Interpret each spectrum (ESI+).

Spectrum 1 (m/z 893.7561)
(264.269) 17
(589.521) 9 = C38H69O4+
(591.536) 9 = C38H71O4+
(601.520) 8 = C39H69O4+
(611.502) 12
(612.505) 4
(613.517) 9
(623.502) 11 = C39H68NaO4+
(624.505) 4
(893.759) 100 = C56H102NaO6+ precursor
The ion is C56H102NaO6+. Elutes at 28.0 min.

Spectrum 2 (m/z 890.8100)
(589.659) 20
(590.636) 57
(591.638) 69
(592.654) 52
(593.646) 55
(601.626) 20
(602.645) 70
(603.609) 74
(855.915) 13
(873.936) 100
Ion formula probably C56H106NO6+. The selected precursor is its M+2 isotope peak. Elutes at 28.1 min.

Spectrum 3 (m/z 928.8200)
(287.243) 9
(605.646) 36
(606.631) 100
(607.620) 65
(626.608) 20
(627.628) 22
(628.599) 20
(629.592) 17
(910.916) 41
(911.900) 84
The ion is C59H108NO6+. The selected precursor is its M+2 isotope peak. Elutes at 28.1 min.

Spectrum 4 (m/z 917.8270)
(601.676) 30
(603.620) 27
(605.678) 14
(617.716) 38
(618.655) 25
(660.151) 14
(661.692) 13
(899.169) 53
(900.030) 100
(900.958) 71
Ion formula probably C57H109N2O6+. This scan alone may not settle the call. Elutes at 28.2 min.

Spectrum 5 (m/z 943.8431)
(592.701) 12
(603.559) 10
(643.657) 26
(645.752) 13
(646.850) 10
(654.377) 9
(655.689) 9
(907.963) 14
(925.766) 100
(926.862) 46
Ion formula probably C59H111N2O6+. This ion alone may not settle the call. Elutes at 28.2 min.

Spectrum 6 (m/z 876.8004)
(575.630) 10
(577.592) 100 = C39H77O2+
(578.309) 2
(579.573) 13 = C38H75O3+
(603.603) 64
(859.864) 15
Likely formula C55H102O6 ([M+NH4]+, ion C55H106NO6+). This scan alone may not settle the call. Elutes at 28.3 min.

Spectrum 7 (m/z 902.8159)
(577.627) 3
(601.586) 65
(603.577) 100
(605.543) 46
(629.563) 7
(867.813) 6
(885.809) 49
The ion is C57H108NO6+. This scan alone may not settle the call. Elutes at 28.3 min.

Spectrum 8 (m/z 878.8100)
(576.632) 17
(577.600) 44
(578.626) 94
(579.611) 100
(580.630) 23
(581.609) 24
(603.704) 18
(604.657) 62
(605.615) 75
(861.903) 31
Ion formula probably C55H106NO6+. The selected precursor is its M+2 isotope peak. Elutes at 28.3 min.

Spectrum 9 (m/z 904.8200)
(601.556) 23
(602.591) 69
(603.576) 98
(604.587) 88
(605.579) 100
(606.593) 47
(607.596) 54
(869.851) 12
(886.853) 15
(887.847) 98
Ion formula probably C57H108NO6+. The selected precursor is its M+2 isotope peak. Elutes at 28.4 min.

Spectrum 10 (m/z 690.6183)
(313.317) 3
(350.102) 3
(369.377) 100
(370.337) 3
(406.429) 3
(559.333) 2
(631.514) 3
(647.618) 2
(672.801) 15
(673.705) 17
Ion formula probably C47H80NO2+. This scan alone may not settle the call. Some main peaks are unassigned, so the spectrum may be mixed. Elutes at 28.4 min.

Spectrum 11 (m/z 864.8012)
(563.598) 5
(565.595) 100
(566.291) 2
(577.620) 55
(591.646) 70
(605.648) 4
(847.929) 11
The ion is C54H106NO6+. This scan alone may not settle the call. Elutes at 28.4 min.

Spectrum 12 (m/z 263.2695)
(132.138) 100 = C7H18NO+
Ion formula probably C14H35N2O2+. Elutes at 28.4 min.

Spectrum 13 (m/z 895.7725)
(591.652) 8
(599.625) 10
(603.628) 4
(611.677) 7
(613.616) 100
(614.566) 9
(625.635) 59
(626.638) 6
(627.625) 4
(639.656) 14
The ion is C56H104NaO6+. This scan alone may not settle the call. Elutes at 28.5 min.

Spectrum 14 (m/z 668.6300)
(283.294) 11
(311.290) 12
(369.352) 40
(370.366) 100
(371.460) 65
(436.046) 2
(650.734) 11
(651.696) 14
Ion formula probably C45H82NO2+. This scan alone may not settle the call. Elutes at 28.5 min.

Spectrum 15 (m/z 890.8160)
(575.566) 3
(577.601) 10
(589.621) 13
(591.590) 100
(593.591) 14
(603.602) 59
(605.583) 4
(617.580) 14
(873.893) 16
Ion formula probably C56H108NO6+. This scan alone may not settle the call. Elutes at 28.6 min.

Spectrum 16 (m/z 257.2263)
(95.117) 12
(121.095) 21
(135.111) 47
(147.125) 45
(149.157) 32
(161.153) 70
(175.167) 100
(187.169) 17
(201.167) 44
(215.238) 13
The ion is C19H29+. This scan alone may not settle the call. Some main peaks are unassigned, so the spectrum may be mixed. Elutes at 28.6 min.

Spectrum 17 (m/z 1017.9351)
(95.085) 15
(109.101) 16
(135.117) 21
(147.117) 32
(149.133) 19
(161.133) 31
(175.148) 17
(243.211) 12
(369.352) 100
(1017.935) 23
By mass alone: 161.133 C12H17+, 149.133 C11H17+, 147.117 C11H15+, 135.117 C10H15+, 109.101 C8H13+, 95.085 C7H11+. No confident formula. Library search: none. Elutes at 28.6 min.

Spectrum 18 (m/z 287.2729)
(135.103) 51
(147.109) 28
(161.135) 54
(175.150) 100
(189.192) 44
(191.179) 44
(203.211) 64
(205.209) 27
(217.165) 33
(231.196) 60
The ion is C21H35+. This scan alone may not settle the call. Some main peaks are unassigned, so the spectrum may be mixed. Elutes at 28.6 min.

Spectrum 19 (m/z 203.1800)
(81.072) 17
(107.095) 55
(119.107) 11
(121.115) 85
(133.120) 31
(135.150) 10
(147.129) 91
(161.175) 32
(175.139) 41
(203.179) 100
Ion formula probably C15H23+. This scan alone may not settle the call. Some main peaks are unassigned, so the spectrum may be mixed. Elutes at 28.6 min.

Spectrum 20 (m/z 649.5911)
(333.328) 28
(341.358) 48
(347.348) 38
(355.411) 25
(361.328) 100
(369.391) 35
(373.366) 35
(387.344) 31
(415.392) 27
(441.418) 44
Ion formula probably C45H77O2+. This scan alone may not settle the call. Some main peaks are unassigned, so the spectrum may be mixed. Elutes at 28.6 min.

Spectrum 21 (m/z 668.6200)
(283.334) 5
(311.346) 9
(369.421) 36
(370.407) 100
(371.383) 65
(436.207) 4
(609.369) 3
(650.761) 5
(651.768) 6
Ion formula probably C41H82NO5+. This scan alone may not settle the call. Elutes at 28.7 min.

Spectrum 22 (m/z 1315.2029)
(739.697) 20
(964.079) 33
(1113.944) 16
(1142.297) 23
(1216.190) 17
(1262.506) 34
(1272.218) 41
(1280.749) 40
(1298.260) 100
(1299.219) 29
The ion is C90H156NO4+. This ion alone may not settle the call. Some main peaks are unassigned, so the spectrum may be mixed. Elutes at 28.7 min.

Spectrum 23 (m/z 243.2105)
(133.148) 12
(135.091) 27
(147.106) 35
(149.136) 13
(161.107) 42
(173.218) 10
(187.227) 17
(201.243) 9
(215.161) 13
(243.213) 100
No confident formula. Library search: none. Elutes at 28.7 min.

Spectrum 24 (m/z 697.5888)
(95.085) 2
(135.117) 3
(147.117) 5 = C11H15+
(149.133) 3
(161.133) 5 = C12H17+
(175.148) 3
(311.294) 2
(329.246) 100 = C20H34NaO2+
(369.352) 13 = C27H45+
(697.590) 78 = C47H78NaO2+ precursor
A weak lead: CE 20:3, C47H78O2, [M+Na]+. Elutes at 28.7 min.

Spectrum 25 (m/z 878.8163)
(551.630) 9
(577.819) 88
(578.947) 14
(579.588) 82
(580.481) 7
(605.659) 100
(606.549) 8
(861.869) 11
The ion is C55H108NO6+. This scan alone may not settle the call. Elutes at 28.7 min.

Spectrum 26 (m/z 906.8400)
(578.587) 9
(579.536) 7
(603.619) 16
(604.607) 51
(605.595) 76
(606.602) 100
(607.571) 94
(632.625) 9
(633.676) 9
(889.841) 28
The ion is C57H110NO6+. The selected precursor is its M+2 isotope peak. Elutes at 28.8 min.

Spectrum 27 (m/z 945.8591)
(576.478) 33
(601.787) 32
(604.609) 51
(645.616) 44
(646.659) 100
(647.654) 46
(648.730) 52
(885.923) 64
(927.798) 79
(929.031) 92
Ion formula probably C59H113N2O6+. This ion alone may not settle the call. Elutes at 28.8 min.

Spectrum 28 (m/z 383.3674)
(109.101) 5 = C8H13+
(135.117) 9 = C10H15+
(147.117) 12 = C11H15+
(149.133) 7 = C11H17+
(161.133) 14 = C12H17+
(175.149) 6 = C13H19+
(189.164) 5 = C14H21+
(243.211) 6 = C18H27+
(257.227) 5 = C19H29+
(383.367) 100 = C28H47+ precursor
The ion is C28H47+. Elutes at 28.8 min.
Candidates, with the chance of each: Campesterol, CC(C)C(C)CCC(C)C1CCC2C3CC=C4CC(O)CCC4(C)C3CCC12C as [M+H-H2O]+ 30% | 6alpha-hydroxycampestanol, CC(C)C(C)CCC(C)C1CCC2C3CC(O)C4CC(O)CCC4(C)C3CCC12C as [M+H-2H2O]+ 4% | not listed 66%

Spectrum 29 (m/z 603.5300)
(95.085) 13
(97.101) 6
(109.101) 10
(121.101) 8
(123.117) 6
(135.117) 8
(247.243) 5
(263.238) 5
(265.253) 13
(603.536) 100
By mass alone: 135.117 C10H15+, 123.117 C9H15+, 121.101 C9H13+, 109.101 C8H13+, 97.101 C7H13+, 95.085 C7H11+. No confident formula. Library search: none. Elutes at 28.9 min.

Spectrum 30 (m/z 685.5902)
(95.085) 2
(109.101) 2
(135.117) 3
(147.117) 4 = C11H15+
(161.133) 4 = C12H17+
(175.149) 2
(303.230) 80 = C18H32NaO2+
(317.245) 14 = C19H34NaO2+
(383.368) 10 = C28H47+
(685.590) 100 = C46H78NaO2+ precursor
Tentatively SE 28:1/18:2, CCCCCC=CCC=CCCCCCCCC(=O)OC1CCC2(C)C(=CCC3C2CCC2(C)C(C(C)CCC(C)C(C)C)CCC32)C1 or a related isomer (C46H78O2, [M+Na]+). Elutes at 29.0 min.
Candidates for C46H78O2 [M+Na]+, with the chance of each: SE 28:1/18:2, CCCCCC=CCC=CCCCCCCCC(=O)OC1CCC2(C)C(=CCC3C2CCC2(C)C(C(C)CCC(C)C(C)C)CCC32)C1 53% | CCCCCC=CCC=CCCCCCCCC(=O)OC1CCC2(C)C(=CCC3(C)C2CCC2(C)C(C(C)CCCC(C)C)CCC23)C1 8% | CCCCCC=CCC=CCCCCCCCC(=O)OC1CCC2(C)C(=CCC3C2CCC2(C)C(C(C)CCCCC(C)C)CCC32)C1 6% | not listed 33%

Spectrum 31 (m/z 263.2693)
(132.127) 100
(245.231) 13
Ion formula probably C14H35N2O2+. This scan alone may not settle the call. Some main peaks are unassigned, so the spectrum may be mixed. Elutes at 29.0 min.

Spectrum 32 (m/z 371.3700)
(95.085) 12 = C7H11+
(109.101) 11 = C8H13+
(121.101) 6 = C9H13+
(123.117) 7 = C9H15+
(135.117) 12 = C10H15+
(149.133) 11 = C11H17+
(163.148) 8 = C12H19+
(177.164) 5 = C13H21+
(189.164) 7 = C14H21+
(371.366) 100 = C27H47+ precursor
Ion formula probably C27H47+. Elutes at 29.0 min.

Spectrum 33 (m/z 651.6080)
(95.085) 20 = C7H11+
(109.101) 18 = C8H13+
(121.101) 7 = C9H13+
(123.117) 12 = C9H15+
(135.117) 12 = C10H15+
(137.133) 8 = C10H17+
(149.133) 12 = C11H17+
(163.148) 8 = C12H19+
(321.279) 8 = C21H37O2+
(651.608) 100 = C45H79O2+ precursor
Likely the lipid CE 18:1 (C45H78O2, [M+H]+). This ion alone may not settle the call. Elutes at 29.0 min.

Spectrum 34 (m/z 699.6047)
(109.101) 2
(135.117) 3
(147.117) 5 = C11H15+
(149.133) 3
(161.133) 5 = C12H17+
(303.230) 100 = C18H32NaO2+
(304.234) 11
(397.384) 14 = C29H49+
(398.387) 3
(699.606) 90 = C47H80NaO2+ precursor
[M+Na]+ of C47H80O2; probably SE 29:1/18:2, CCCCCC=CCC=CCCCCCCCC(=O)OC1CCC2(C)C(=CCC3C2CCC2(C)C(C(C)CCC(CC)C(C)C)CCC32)C1 or a near isomer. Elutes at 29.1 min.
Candidates for C47H80O2 [M+Na]+, with the chance of each: SE 29:1/18:2, CCCCCC=CCC=CCCCCCCCC(=O)OC1CCC2(C)C(=CCC3C2CCC2(C)C(C(C)CCC(CC)C(C)C)CCC32)C1 78% | not listed 22%

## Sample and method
Organism or sample type: Homo sapiens
Instrument: LTQ Velos ETD
Study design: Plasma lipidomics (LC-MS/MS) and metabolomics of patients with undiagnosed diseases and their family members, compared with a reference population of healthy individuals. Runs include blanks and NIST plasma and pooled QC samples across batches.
Method: LC-MS/MS lipidomics, positive mode
Material: blood plasma
Clinical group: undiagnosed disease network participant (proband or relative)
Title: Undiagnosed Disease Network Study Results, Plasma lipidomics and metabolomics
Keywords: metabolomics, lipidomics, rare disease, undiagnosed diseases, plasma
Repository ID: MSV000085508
